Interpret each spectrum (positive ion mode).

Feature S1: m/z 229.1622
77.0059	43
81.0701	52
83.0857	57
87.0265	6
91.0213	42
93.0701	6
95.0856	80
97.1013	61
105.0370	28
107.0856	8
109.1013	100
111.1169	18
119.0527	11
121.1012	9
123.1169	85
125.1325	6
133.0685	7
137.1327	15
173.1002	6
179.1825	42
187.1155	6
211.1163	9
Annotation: Ranked ion formulas (unconfirmed): C13H25OS+ (89% of fragment height). The first would be C13H24OS as [M+H]+. Assuming C13H25OS+: assigned ions: 187.1155 C10H19OS+, 173.1002 C9H17OS+, 137.1327 C10H17+, 133.0685 C6H13OS+, 125.1325 C9H17+, 123.1169 C9H15+, 121.1012 C9H13+, 119.0527 C5H11OS+, 111.1169 C8H15+, 109.1013 C8H13+, 107.0856 C8H11+, 105.0370 C4H9OS+, 97.1013 C7H13+, 95.0856 C7H11+, 93.0701 C7H9+, 91.0213 C3H7OS+, 87.0265 C4H7S+, 83.0857 C6H11+, 81.0701 C6H9+, 77.0059 C2H5OS+. Eluted at 9.2 min.

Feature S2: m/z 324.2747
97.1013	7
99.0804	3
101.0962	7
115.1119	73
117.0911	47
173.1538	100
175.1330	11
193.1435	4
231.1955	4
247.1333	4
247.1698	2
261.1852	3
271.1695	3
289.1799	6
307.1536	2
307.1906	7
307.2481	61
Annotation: Neutral losses: NH3 to 307.2481. Small ions: 117.0911 C6H13O2+, 115.1119 C7H15O+, 101.0962 C6H13O+, 97.1013 C7H13+. Eluted at 9.2 min.

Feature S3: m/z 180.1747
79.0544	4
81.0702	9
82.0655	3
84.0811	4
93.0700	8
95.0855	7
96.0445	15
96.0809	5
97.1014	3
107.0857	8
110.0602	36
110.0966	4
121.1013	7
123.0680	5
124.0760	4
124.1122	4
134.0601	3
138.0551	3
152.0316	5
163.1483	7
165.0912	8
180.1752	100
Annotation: Ion formula C12H22N+; adduct and structure open. Eluted at 9.2 min.

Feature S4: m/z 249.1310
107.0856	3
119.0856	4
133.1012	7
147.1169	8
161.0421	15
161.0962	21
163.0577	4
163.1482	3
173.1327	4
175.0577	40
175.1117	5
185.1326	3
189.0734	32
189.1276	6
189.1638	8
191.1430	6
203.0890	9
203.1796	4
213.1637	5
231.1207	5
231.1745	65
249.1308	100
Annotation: Ion formula C15H21OS+; adduct and structure open. Confidence 0.91. Eluted at 9.2 min.
Peak formulas, by exact mass: 107.0856 C8H11+; 119.0856 C9H11+; 133.1012 C10H13+; 147.1169 C11H15+; 161.0421 C10H9S+ (loss of C5H12O); 161.0962 C11H13O+ (loss of C4H8S); 163.0577 C10H11S+ (loss of C5H10O); 163.1482 C12H19+ (loss of C3H2OS); 173.1327 C13H17+ (loss of C2H4OS); 175.0577 C11H11S+ (loss of C4H10O); 175.1117 C12H15O+ (loss of C3H6S); 185.1326 C14H17+ (loss of CH4OS); 189.0734 C12H13S+ (loss of C3H8O); 189.1276 C13H17O+ (loss of C2H4S); 189.1638 C14H21+ (loss of COS); 191.1430 C13H19O+ (loss of C2H2S); 203.0890 C13H15S+ (loss of C2H6O); 231.1207 C15H19S+ (loss of H2O); 249.1308 precursor

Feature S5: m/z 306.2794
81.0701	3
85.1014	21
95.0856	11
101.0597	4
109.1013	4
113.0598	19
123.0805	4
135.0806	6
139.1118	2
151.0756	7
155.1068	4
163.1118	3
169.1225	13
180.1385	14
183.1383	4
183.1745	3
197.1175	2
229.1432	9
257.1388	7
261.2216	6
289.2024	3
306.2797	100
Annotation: C20H36NO+; most likely C20H35NO as [M+H]+. No structure assigned. Eluted at 9.2 min.

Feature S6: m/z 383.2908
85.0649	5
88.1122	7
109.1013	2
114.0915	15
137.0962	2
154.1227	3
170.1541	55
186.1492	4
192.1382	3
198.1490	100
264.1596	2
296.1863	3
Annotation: C21H39N2O4+; most likely C21H38N2O4 as [M+H]+. No structure assigned. Confidence 0.82. Eluted at 9.3 min.
Peak formulas, by exact mass: 85.0649 C5H9O+; 88.1122 C5H14N+; 114.0915 C6H12NO+; 170.1541 C10H20NO+; 186.1492 C10H20NO2+; 198.1490 C11H20NO2+

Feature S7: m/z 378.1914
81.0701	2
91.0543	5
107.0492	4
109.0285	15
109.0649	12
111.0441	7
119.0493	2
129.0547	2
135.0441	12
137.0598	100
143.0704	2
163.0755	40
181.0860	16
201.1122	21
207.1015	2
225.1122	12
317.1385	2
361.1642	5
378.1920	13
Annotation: [M+NH4]+ of C20H24O6; best candidate, uncertain: Dibenzo-18-crown-6, c1ccc2c(c1)OCCOCCOc1ccccc1OCCOCCO2. Likely class: Organooxygen compounds. Confidence 0.69. Eluted at 9.3 min.
Peak formulas, by exact mass: 91.0543 C7H7+; 107.0492 C7H7O+; 109.0285 C6H5O2+; 109.0649 C7H9O+; 111.0441 C6H7O2+; 135.0441 C8H7O2+; 137.0598 C8H9O2+; 163.0755 C10H11O2+; 181.0860 C10H13O3+; 201.1122 C10H17O4+; 225.1122 C12H17O4+; 361.1642 C20H25O6+ (loss of NH3); 378.1920 precursor
Chance of each structure for C20H24O6 [M+NH4]+: 69% Dibenzo-18-crown-6, c1ccc2c(c1)OCCOCCOc1ccccc1OCCOCCO2; 7% c1ccc2c(c1)OCCOCCOCCOc1ccccc1OCCO2; 24% other

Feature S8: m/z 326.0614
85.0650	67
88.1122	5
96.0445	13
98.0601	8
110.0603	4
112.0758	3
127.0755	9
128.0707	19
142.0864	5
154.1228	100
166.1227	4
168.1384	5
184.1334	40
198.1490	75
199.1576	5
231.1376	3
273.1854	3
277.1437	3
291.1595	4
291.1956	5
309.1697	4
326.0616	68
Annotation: Small ions: 128.0707 C6H10NO2+, 98.0601 C5H8NO+, 96.0445 C5H6NO+, 85.0650 C5H9O+. Eluted at 9.3 min.

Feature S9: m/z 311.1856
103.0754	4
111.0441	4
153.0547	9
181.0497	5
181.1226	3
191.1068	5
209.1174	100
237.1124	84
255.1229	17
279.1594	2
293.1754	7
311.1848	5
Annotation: C17H27O5+; most likely C17H26O5 as [M+H]+. No structure assigned. Confidence 0.83. Eluted at 9.4 min.
Peak formulas, by exact mass: 111.0441 C6H7O2+; 153.0547 C8H9O3+; 181.0497 C9H9O4+; 191.1068 C12H15O2+; 209.1174 C12H17O3+; 237.1124 C13H17O4+ (loss of C4H10O); 255.1229 C13H19O5+ (loss of C4H8); 293.1754 C17H25O4+ (loss of H2O); 311.1848 precursor

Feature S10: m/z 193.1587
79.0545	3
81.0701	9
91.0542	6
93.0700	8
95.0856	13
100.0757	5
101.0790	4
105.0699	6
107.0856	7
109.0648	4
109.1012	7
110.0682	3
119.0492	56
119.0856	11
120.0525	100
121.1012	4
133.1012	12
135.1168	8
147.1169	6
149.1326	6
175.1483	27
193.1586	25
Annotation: Ion formula C13H21O+; adduct and structure open. May be an in-source fragment. Eluted at 9.4 min.

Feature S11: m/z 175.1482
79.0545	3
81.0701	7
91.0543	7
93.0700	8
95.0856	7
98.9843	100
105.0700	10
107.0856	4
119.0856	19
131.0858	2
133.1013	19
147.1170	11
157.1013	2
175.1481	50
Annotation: Ion formula C13H19+; adduct and structure open. Eluted at 9.4 min.

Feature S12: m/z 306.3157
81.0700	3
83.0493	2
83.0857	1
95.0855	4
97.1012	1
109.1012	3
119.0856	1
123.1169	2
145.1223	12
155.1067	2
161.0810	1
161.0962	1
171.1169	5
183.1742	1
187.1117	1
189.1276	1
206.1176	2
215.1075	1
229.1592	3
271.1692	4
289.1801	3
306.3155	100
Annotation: Small ions: 123.1169 C9H15+, 109.1012 C8H13+, 97.1012 C7H13+, 95.0855 C7H11+, 83.0857 C6H11+, 83.0493 C5H7O+, 81.0700 C6H9+. Eluted at 9.5 min.

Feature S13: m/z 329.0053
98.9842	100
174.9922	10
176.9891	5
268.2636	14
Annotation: Ion formula probably C9H19Cl3O4P+. The selected precursor is its M+2 isotope peak. Confidence 0.70. Eluted at 9.5 min.

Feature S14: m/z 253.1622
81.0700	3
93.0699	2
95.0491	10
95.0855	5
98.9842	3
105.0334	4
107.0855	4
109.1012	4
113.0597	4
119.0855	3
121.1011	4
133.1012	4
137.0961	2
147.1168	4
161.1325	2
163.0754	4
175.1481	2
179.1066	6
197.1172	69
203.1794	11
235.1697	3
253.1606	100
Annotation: Small ions: 147.1168 C11H15+, 133.1012 C10H13+, 121.1011 C9H13+, 109.1012 C8H13+, 107.0855 C8H11+, 95.0855 C7H11+, 95.0491 C6H7O+. Eluted at 9.6 min.

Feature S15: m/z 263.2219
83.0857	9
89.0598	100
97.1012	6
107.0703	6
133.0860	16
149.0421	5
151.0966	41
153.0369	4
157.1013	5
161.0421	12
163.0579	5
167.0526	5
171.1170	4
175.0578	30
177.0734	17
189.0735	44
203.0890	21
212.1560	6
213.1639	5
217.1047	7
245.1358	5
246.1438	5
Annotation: C14H31O4+; most likely C14H30O4 as [M+H]+. No structure assigned. A better scan would help confirm this. Confidence 0.92. Eluted at 9.6 min.
Peak formulas, by exact mass: 83.0857 C6H11+; 97.1012 C7H13+; 107.0703 C4H11O3+; 151.0966 C6H15O4+
Chance of each structure for C14H30O4 [M+H]+: 18% 2-[2-(2-octoxyethoxy)ethoxy]ethanol, CCCCCCCCOCCOCCOCCO; 82% other

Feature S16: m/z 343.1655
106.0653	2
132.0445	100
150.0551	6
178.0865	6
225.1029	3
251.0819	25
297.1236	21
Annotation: [M+H]+ of C19H22N2O4; a weak lead is CCOC(=O)Nc1ccccc1Cc1ccccc1NC(=O)OCC or something close to it. Likely class: Benzene and substituted derivatives. Confidence 0.52. Eluted at 9.6 min.
Peak formulas, by exact mass: 132.0445 C8H6NO+; 150.0551 C8H8NO2+; 178.0865 C10H12NO2+; 297.1236 C17H17N2O3+ (loss of C2H6O)
Chance of each structure for C19H22N2O4 [M+H]+: 32% CCOC(=O)Nc1ccccc1Cc1ccccc1NC(=O)OCC; 26% CCOC(=O)Nc1ccc(Cc2ccc(NC(=O)OCC)cc2)cc1; 6% CCOC(=O)Nc1ccc(Cc2ccccc2NC(=O)OCC)cc1; 36% other

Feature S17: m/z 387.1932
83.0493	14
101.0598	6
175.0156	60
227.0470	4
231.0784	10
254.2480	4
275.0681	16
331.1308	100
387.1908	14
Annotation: C21H27N2O5+; most likely C21H26N2O5 as [M+H]+. No structure assigned. Eluted at 9.7 min.

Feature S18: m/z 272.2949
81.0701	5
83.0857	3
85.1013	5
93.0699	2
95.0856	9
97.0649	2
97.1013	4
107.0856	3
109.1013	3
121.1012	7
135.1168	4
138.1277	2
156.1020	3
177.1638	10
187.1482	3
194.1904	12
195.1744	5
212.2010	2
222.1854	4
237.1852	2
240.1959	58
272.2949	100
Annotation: Ion formula C17H38NO+; adduct and structure open. A better scan would help confirm this. Eluted at 9.7 min.

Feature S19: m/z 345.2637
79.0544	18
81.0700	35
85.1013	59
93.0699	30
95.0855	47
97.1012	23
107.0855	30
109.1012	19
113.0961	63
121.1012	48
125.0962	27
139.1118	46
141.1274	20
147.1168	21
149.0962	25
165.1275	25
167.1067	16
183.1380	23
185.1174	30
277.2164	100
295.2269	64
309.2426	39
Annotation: A weak lead: FA 18:1;O3 methyl ester, C19H36O5, [M+H]+. Confidence 0.54. Eluted at 9.7 min.
Peak formulas, by exact mass: 79.0544 C6H7+; 81.0700 C6H9+; 85.1013 C6H13+; 93.0699 C7H9+; 95.0855 C7H11+; 97.1012 C7H13+; 107.0855 C8H11+; 109.1012 C8H13+; 113.0961 C7H13O+; 121.1012 C9H13+; 125.0962 C8H13O+; 139.1118 C9H15O+; 141.1274 C9H17O+; 147.1168 C11H15+; 149.0962 C10H13O+; 165.1275 C11H17O+; 167.1067 C10H15O2+; 183.1380 C11H19O2+; 185.1174 C10H17O3+; 277.2164 C18H29O2+ (loss of CH8O3); 295.2269 C18H31O3+ (loss of CH6O2); 309.2426 C19H33O3+ (loss of 2 H2O)

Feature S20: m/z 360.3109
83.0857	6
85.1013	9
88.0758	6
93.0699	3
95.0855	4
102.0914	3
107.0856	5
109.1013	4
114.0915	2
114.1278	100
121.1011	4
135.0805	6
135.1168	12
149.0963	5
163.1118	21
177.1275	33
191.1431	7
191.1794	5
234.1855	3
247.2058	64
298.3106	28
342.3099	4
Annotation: Ion formula probably C20H42NO4+. A better scan would help confirm this. Confidence 0.80. Eluted at 9.7 min.
Peak formulas, by exact mass: 83.0857 C6H11+; 85.1013 C6H13+; 95.0855 C7H11+; 107.0856 C8H11+; 135.0805 C9H11O+; 135.1168 C10H15+; 149.0963 C10H13O+; 163.1118 C11H15O+; 177.1275 C12H17O+; 191.1431 C13H19O+; 191.1794 C14H23+; 247.2058 C17H27O+; 298.3106 C19H40NO+ (loss of CH2O3)

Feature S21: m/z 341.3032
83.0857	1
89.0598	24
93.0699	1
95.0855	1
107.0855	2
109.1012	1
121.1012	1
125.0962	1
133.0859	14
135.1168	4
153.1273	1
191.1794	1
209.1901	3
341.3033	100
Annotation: Small ions: 135.1168 C10H15+, 133.0859 C6H13O3+, 121.1012 C9H13+, 107.0855 C8H11+, 89.0598 C4H9O2+. Eluted at 9.8 min.

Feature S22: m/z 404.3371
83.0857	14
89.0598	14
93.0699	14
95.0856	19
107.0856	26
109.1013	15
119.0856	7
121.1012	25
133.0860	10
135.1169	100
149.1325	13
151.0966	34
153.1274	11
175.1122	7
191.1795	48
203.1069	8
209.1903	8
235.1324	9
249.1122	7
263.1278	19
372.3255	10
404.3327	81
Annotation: Ranked ion formulas (unconfirmed): C22H46NO5+ (88% of fragment height). Assuming C22H46NO5+: peaks explained: 209.1903 C14H25O+, 191.1795 C14H23+, 175.1122 C12H15O+, 153.1274 C10H17O+, 151.0966 C6H15O4+, 149.1325 C11H17+, 135.1169 C10H15+, 121.1012 C9H13+, 119.0856 C9H11+, 109.1013 C8H13+, 107.0856 C8H11+, 95.0856 C7H11+, 93.0699 C7H9+, 83.0857 C6H11+. Eluted at 9.8 min.

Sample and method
Source given for the study: environmental samples
Acquired on: Q Exactive
Study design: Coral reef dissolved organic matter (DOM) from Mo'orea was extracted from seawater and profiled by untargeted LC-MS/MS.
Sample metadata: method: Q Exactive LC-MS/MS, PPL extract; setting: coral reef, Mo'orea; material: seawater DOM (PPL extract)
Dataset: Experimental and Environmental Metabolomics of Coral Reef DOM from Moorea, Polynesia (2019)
